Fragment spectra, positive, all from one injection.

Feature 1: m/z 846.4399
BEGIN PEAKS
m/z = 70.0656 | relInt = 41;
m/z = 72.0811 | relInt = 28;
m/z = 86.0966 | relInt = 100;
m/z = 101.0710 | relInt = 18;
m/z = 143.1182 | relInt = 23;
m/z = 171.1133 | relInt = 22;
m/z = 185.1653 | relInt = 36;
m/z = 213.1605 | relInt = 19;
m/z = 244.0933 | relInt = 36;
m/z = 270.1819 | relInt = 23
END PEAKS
Fragments with one fitting formula: 171.1133 C8H15N2O2+, 143.1182 C7H15N2O+, 86.0966 C5H12N+, 72.0811 C4H10N+, 70.0656 C4H8N+. tR 189 s.

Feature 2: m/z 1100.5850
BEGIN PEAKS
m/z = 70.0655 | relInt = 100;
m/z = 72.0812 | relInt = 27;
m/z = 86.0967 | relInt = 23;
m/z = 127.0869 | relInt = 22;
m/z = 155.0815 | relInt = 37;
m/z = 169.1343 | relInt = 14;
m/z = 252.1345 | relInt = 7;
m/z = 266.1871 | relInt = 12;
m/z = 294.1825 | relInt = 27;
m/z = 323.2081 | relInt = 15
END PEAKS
Fragments with one fitting formula: 155.0815 C7H11N2O2+, 127.0869 C6H11N2O+, 86.0967 C5H12N+, 72.0812 C4H10N+, 70.0655 C4H8N+. tR 193 s.

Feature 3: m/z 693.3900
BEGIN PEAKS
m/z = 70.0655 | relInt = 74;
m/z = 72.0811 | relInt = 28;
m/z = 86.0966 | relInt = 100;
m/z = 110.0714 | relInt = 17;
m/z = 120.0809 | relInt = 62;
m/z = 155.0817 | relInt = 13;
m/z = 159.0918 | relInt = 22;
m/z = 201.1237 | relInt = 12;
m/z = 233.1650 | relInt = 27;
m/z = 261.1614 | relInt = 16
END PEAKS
Fragments with one fitting formula: 159.0918 C10H11N2+, 120.0809 C8H10N+, 86.0966 C5H12N+, 72.0811 C4H10N+, 70.0655 C4H8N+. tR 197 s.

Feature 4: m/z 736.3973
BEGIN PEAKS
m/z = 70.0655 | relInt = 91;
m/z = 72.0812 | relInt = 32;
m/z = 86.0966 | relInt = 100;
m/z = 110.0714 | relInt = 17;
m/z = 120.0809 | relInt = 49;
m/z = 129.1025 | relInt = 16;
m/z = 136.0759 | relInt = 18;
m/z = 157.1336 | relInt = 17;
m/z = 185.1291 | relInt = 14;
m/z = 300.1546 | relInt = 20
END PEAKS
Fragments with one fitting formula: 136.0759 C8H10NO+, 120.0809 C8H10N+, 86.0966 C5H12N+, 72.0812 C4H10N+, 70.0655 C4H8N+. tR 197 s.

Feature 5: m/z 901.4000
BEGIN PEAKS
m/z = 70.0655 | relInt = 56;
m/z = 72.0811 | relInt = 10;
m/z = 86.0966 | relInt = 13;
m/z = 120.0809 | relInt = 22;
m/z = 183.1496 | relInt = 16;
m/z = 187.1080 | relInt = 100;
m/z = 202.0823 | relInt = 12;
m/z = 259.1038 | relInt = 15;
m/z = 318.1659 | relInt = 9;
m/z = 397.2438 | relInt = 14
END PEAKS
Fragments with one fitting formula: 120.0809 C8H10N+, 86.0966 C5H12N+, 72.0811 C4H10N+, 70.0655 C4H8N+. tR 201 s.

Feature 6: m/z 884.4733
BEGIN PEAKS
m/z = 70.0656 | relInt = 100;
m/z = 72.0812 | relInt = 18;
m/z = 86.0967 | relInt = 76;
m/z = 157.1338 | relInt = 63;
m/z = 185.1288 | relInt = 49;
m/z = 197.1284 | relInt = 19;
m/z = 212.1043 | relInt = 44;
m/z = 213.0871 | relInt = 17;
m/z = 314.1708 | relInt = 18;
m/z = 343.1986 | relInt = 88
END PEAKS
C39H66N9O14+; most likely C39H65N9O14 as [M+H]+. No structure assigned. (p = 0.88). tR 203 s.

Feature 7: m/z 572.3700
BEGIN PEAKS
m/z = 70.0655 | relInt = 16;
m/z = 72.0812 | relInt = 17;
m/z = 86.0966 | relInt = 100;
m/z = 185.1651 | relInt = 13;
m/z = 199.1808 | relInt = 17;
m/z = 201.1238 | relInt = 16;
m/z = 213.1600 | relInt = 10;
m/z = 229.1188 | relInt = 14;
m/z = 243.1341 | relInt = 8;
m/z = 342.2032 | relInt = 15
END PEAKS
Best ion formula, uncertain: C30H55NO7P+. This spectrum alone may not be enough to confirm it. (p = 0.51). tR 204 s.

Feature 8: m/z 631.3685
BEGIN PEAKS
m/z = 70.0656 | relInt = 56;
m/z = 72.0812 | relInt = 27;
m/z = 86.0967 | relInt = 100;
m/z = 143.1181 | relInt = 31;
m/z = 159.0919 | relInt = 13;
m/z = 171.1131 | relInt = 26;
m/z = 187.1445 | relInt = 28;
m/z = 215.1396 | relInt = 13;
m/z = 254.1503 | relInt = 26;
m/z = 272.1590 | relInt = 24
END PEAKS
Best ion formula, uncertain: C28H51N6O10+. (p = 0.69). tR 207 s.

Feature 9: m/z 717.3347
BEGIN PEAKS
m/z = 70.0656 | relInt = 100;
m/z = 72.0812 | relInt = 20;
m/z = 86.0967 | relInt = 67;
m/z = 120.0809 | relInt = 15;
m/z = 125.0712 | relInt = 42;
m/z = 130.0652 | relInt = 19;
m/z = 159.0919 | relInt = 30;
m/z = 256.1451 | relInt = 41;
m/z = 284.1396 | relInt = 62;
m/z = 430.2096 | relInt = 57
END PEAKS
Fragments: 430.2096 C21H28N5O5+, 284.1396 C16H18N3O2+, 86.0967 C5H12N+, 70.0656 C4H8N+. C36H45N8O8+; most likely C36H44N8O8 as [M+H]+. No structure assigned. (p = 0.86). tR 211 s.
Ranked candidates for C36H44N8O8 [M+H]+: 0.16 CC(O)C(N)C(=O)NC(Cc1c[nH]c2ccccc12)C(=O)N1CCCC1C(=O)NC(Cc1c[nH]c2ccccc12)C(=O)NC(CCC(N)=O)C(=O)O (in silico); 0.84 not listed

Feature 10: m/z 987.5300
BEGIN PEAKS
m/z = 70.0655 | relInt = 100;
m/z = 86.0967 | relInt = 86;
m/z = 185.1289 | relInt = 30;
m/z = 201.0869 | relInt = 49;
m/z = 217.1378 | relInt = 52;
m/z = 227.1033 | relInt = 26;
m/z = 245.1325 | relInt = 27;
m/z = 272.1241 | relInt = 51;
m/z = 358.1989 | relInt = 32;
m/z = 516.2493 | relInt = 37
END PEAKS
Fragments with one fitting formula: 86.0967 C5H12N+, 70.0655 C4H8N+. tR 219 s.

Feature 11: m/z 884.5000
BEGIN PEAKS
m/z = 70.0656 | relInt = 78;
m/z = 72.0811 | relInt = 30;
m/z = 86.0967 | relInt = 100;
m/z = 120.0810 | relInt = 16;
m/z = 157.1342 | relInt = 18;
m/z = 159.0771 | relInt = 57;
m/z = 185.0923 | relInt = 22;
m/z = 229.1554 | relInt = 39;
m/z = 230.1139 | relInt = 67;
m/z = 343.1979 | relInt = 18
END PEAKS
Fragments with one fitting formula: 159.0771 C6H11N2O3+, 157.1342 C8H17N2O+, 86.0967 C5H12N+, 72.0811 C4H10N+, 70.0656 C4H8N+. tR 221 s.

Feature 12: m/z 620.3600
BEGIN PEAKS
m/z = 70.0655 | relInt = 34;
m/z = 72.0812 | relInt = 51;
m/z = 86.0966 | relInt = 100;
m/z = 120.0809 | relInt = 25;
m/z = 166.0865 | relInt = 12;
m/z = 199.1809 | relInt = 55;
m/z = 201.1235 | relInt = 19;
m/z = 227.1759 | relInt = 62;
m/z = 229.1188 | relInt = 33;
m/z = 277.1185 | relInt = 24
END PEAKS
Fragments with one fitting formula: 120.0809 C8H10N+, 86.0966 C5H12N+, 72.0812 C4H10N+, 70.0655 C4H8N+. tR 221 s.

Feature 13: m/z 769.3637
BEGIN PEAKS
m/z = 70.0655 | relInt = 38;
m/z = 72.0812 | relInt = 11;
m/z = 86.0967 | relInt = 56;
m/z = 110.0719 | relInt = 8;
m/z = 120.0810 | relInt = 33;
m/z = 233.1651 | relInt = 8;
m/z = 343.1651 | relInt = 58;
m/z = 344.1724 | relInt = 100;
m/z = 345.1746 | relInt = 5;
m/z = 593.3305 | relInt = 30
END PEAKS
Neutral losses: C6H8O6 to 593.3305. Best ion formula, uncertain: C38H50N8NaO8+. This ion alone may not settle the call. (p = 0.74). tR 222 s.

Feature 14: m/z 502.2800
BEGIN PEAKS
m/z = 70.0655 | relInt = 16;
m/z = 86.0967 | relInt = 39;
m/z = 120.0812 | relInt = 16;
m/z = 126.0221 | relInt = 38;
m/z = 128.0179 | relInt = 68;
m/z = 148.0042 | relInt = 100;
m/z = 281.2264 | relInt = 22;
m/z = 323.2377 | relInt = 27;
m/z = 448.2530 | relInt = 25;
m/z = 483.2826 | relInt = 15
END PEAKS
Best ion formula, uncertain: C28H40NO7+. This spectrum alone may not be enough to confirm it. tR 222 s.

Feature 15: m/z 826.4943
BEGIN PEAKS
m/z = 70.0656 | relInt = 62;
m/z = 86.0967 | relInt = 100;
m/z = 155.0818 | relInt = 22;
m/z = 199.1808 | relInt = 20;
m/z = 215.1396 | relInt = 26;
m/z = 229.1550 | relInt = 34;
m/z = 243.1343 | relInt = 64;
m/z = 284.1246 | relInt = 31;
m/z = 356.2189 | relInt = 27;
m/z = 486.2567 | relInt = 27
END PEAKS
Fragments with one fitting formula: 155.0818 C7H11N2O2+, 86.0967 C5H12N+, 70.0656 C4H8N+. tR 225 s.

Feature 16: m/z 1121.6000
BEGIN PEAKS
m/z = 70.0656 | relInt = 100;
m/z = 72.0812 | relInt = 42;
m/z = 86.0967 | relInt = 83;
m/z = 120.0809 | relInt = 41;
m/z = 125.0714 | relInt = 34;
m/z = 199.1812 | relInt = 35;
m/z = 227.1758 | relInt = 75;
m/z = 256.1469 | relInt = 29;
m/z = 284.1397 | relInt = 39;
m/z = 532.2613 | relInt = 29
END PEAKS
Fragments with one fitting formula: 125.0714 C6H9N2O+, 120.0809 C8H10N+, 86.0967 C5H12N+, 72.0812 C4H10N+, 70.0656 C4H8N+. tR 229 s.

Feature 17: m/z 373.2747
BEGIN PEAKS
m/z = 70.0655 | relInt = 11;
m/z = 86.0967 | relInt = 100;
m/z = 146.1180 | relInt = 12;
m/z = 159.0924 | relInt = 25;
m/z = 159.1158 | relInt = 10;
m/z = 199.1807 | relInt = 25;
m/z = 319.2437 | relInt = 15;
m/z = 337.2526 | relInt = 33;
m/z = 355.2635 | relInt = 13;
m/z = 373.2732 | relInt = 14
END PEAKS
Neutral losses: H2O to 355.2635, 3 H2O to 319.2437. Fragments with one fitting formula: 159.0924 C10H11N2+, 146.1180 C7H16NO2+, 86.0967 C5H12N+, 70.0655 C4H8N+. tR 229 s.

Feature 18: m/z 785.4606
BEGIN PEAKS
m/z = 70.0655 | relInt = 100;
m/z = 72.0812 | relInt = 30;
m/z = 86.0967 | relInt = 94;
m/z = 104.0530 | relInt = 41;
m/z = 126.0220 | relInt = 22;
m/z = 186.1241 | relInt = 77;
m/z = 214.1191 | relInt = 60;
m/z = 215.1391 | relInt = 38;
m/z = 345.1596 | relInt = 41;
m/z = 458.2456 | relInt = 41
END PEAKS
Fragments with one fitting formula: 86.0967 C5H12N+, 72.0812 C4H10N+, 70.0655 C4H8N+. tR 230 s.

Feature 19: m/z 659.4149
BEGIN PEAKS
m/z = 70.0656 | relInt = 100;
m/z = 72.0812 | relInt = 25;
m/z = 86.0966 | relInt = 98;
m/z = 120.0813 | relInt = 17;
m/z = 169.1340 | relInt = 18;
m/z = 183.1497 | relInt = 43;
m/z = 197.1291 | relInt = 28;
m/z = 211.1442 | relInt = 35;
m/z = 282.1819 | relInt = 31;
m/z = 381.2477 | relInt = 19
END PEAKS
C34H55N6O7+; most likely C34H54N6O7 as [M+H]+. No structure assigned. This scan alone may not settle the call. (p = 0.88). tR 232 s.

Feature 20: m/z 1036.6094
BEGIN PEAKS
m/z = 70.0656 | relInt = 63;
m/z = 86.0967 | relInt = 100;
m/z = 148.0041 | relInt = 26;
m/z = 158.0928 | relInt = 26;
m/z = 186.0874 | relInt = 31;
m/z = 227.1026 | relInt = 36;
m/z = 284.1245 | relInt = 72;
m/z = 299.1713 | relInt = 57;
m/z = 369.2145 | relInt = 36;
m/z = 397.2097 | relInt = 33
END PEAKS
Fragments with one fitting formula: 158.0928 C6H12N3O2+, 86.0967 C5H12N+, 70.0656 C4H8N+. tR 232 s.

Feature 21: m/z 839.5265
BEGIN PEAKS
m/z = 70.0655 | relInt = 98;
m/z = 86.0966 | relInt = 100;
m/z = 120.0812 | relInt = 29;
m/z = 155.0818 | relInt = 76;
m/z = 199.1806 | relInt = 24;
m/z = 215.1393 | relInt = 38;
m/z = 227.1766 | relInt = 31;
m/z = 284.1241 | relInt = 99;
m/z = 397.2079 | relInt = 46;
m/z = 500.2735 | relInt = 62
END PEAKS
Fragments with one fitting formula: 155.0818 C7H11N2O2+, 120.0812 C8H10N+, 86.0966 C5H12N+, 70.0655 C4H8N+. tR 232 s.

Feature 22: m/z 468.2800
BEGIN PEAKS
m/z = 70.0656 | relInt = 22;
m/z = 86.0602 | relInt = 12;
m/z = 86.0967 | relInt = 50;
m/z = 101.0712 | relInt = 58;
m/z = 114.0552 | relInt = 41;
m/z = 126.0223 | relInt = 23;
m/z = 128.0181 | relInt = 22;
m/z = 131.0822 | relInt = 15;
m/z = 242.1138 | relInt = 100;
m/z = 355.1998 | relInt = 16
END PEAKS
Fragments with one fitting formula: 131.0822 C5H11N2O2+, 114.0552 C5H8NO2+, 101.0712 C4H9N2O+, 86.0967 C5H12N+, 70.0656 C4H8N+. tR 235 s.

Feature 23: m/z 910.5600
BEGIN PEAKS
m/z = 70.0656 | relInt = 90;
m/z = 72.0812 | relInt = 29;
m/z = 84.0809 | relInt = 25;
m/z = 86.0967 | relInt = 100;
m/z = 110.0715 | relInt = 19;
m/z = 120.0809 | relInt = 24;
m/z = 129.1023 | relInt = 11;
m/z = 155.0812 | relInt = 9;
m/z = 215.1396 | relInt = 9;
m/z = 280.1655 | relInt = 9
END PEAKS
Fragments with one fitting formula: 120.0809 C8H10N+, 86.0967 C5H12N+, 84.0809 C5H10N+, 72.0812 C4H10N+, 70.0656 C4H8N+. tR 235 s.

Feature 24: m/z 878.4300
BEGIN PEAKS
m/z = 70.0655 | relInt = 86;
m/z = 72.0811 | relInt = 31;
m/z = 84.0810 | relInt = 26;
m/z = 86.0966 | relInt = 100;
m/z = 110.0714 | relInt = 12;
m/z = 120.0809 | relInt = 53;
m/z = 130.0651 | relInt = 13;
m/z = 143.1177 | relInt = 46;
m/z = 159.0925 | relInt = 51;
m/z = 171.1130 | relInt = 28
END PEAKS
Fragments with one fitting formula: 159.0925 C10H11N2+, 120.0809 C8H10N+, 86.0966 C5H12N+, 72.0811 C4H10N+, 70.0655 C4H8N+. tR 237 s.

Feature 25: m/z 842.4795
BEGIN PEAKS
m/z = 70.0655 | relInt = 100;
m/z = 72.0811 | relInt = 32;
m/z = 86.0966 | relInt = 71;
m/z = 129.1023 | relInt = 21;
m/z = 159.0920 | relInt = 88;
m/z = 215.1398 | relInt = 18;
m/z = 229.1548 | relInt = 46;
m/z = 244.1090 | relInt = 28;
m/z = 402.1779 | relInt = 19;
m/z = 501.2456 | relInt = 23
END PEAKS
Fragments with one fitting formula: 159.0920 C10H11N2+, 129.1023 C6H13N2O+, 86.0966 C5H12N+, 72.0811 C4H10N+, 70.0655 C4H8N+. tR 238 s.

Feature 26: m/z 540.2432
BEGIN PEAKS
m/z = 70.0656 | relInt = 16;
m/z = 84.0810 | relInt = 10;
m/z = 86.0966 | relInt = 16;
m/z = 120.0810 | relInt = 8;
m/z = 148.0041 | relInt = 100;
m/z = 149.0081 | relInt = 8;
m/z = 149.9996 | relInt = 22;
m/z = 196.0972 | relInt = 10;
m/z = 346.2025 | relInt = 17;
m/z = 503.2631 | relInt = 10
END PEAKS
Fragments with one fitting formula: 120.0810 C8H10N+, 86.0966 C5H12N+, 84.0810 C5H10N+, 70.0656 C4H8N+. tR 239 s.

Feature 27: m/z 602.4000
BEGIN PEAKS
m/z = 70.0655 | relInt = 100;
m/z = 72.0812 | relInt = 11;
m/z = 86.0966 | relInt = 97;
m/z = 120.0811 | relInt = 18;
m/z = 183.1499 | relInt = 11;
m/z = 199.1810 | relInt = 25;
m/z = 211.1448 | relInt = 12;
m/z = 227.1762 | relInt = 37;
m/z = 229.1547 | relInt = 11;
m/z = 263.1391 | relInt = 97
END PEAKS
Fragments with one fitting formula: 120.0811 C8H10N+, 86.0966 C5H12N+, 72.0812 C4H10N+, 70.0655 C4H8N+. tR 240 s.

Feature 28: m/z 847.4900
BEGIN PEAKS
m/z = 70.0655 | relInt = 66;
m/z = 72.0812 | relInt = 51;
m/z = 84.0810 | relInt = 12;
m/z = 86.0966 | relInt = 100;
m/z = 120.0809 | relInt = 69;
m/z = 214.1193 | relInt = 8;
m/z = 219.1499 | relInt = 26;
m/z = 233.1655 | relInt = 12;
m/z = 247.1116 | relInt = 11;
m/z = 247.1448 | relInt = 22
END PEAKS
Fragments with one fitting formula: 120.0809 C8H10N+, 86.0966 C5H12N+, 84.0810 C5H10N+, 72.0812 C4H10N+, 70.0655 C4H8N+. tR 243 s.

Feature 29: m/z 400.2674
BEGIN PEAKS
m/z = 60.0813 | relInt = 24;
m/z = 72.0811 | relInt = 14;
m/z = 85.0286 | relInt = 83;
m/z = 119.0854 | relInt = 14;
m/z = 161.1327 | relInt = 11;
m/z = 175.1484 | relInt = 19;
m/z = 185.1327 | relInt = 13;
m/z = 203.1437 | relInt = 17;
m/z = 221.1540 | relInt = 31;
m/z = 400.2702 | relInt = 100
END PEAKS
A weak lead: CAR 14:2;O2, C21H37NO6, [M+H]+. (p = 0.55). tR 249 s.

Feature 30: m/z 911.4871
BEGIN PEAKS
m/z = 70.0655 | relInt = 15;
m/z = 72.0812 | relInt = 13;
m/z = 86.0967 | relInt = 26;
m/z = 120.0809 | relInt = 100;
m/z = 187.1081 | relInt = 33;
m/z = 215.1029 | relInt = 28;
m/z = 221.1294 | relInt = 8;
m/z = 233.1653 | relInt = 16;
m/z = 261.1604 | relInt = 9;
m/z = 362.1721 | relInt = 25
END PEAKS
Fragments with one fitting formula: 120.0809 C8H10N+, 86.0967 C5H12N+, 72.0812 C4H10N+, 70.0655 C4H8N+. tR 250 s.

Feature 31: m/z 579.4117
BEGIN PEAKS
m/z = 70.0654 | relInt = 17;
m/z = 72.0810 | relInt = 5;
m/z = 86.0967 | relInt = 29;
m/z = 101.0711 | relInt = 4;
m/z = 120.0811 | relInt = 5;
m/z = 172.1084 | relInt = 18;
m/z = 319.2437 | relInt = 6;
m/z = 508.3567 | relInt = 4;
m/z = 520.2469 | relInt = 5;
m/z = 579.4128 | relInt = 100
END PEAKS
Best ion formula, uncertain: C31H55N4O6+. (p = 0.70). tR 255 s.

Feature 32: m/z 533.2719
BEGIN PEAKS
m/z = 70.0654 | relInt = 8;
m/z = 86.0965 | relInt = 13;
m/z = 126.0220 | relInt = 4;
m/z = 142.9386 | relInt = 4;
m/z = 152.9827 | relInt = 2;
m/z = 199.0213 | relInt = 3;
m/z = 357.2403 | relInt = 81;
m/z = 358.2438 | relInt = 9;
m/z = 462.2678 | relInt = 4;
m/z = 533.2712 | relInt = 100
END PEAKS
Neutral losses: C6H8O6 to 357.2403. Fragments with one fitting formula: 86.0965 C5H12N+, 70.0654 C4H8N+. tR 257 s.

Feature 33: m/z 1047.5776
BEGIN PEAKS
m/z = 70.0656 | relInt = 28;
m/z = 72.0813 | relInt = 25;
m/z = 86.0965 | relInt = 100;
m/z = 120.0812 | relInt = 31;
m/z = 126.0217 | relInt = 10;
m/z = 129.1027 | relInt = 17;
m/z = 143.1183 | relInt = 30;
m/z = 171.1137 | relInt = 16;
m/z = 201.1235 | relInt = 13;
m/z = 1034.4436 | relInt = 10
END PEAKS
Fragments with one fitting formula: 143.1183 C7H15N2O+, 120.0812 C8H10N+, 86.0965 C5H12N+, 72.0813 C4H10N+, 70.0656 C4H8N+. tR 257 s.

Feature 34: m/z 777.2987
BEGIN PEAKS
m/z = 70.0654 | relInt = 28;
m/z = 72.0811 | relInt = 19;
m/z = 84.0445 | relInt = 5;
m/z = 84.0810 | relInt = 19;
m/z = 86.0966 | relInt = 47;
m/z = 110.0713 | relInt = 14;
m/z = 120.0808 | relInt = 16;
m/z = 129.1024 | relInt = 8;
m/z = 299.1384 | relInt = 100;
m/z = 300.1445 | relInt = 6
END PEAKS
Fragments with one fitting formula: 120.0808 C8H10N+, 86.0966 C5H12N+, 84.0810 C5H10N+, 72.0811 C4H10N+, 70.0654 C4H8N+. tR 261 s.

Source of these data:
Sample origin: Mus musculus
MS platform: Q Exactive
Sample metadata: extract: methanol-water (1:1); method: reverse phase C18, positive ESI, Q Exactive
Project: ABX 3D Mouse Plates 1-16
